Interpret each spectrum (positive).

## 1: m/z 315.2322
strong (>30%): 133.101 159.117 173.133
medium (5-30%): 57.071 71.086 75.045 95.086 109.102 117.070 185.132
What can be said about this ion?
Low-mass fragments fit 173.133 C13H17+, 133.101 C10H13+, 117.070 C9H9+, 109.102 C8H13+, 95.086 C7H11+, 75.045 C3H7O2+, 71.086 C5H11+, 57.071 C4H9+. RT 38.4 min.

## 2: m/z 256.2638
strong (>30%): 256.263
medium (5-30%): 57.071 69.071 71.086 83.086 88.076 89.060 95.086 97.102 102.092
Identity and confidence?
Low-mass fragments fit 102.092 C5H12NO+, 97.102 C7H13+, 88.076 C4H10NO+, 83.086 C6H11+, 71.086 C5H11+, 69.071 C5H9+. RT 38.4 min.

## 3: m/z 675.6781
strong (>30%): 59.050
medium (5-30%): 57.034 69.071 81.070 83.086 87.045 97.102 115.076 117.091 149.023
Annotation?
Low-mass fragments fit 117.091 C6H13O2+, 115.076 C6H11O2+, 97.102 C7H13+, 87.045 C4H7O2+, 83.086 C6H11+, 81.070 C6H9+, 69.071 C5H9+, 59.050 C3H7O+. RT 38.5 min.

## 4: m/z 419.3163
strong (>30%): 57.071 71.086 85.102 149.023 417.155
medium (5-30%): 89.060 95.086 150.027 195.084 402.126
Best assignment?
Low-mass fragments fit 95.086 C7H11+, 89.060 C4H9O2+, 85.102 C6H13+, 71.086 C5H11+. RT 38.5 min.

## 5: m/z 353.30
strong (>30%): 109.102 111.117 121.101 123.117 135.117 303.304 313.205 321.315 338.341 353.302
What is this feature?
Low-mass fragments fit 135.117 C10H15+, 123.117 C9H15+, 121.101 C9H13+, 111.117 C8H15+, 109.102 C8H13+. RT 38.5 min.

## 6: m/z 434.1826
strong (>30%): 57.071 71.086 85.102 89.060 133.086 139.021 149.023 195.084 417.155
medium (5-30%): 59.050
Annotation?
Low-mass fragments fit 133.086 C6H13O3+, 89.060 C4H9O2+, 85.102 C6H13+, 71.086 C5H11+, 59.050 C3H7O+. Possible markers: 133.086 (polyethylene glycol unit), 89.060 (polyethylene glycol unit). RT 38.5 min.

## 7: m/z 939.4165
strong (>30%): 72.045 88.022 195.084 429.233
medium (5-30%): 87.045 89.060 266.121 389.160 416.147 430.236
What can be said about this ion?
Low-mass fragments fit 89.060 C4H9O2+, 87.045 C4H7O2+, 72.045 C3H6NO+. RT 38.5 min.

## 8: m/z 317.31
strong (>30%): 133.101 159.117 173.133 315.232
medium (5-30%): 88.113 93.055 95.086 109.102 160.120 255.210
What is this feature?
Low-mass fragments fit 109.102 C8H13+, 95.086 C7H11+, 93.055 C3H9O3+, 88.113 C5H14N+. RT 38.5 min.

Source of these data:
Source: Theonella swinhoei
Acquired on: Q Exactive
Preparation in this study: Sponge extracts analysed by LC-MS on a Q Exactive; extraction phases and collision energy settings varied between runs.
Study design: Extracts of Theonella swinhoei (white chemotype) sponges from Israel and Japan were analysed by LC-MS to study production of theonellamide peptides. Runs cover whole sponge, separated cell fractions and different extraction or acquisition settings.
Title: Theonella swinhoei (white chemotype)
